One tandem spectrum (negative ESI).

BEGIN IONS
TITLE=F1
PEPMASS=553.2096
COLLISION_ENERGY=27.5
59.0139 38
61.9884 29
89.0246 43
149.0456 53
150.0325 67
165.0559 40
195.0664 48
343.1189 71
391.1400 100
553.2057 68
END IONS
Low-mass fragments fit 89.0246 C3H5O3-, 59.0139 C2H3O2-. Commonly read as 89.0246 (lactate), though other structures fit. Ranked ion formulas (unconfirmed): C31H29N4O6- 0.09. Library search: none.

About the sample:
Source given for the study: Clematis chinensis
Mass spectrometer: Q Exactive
Study: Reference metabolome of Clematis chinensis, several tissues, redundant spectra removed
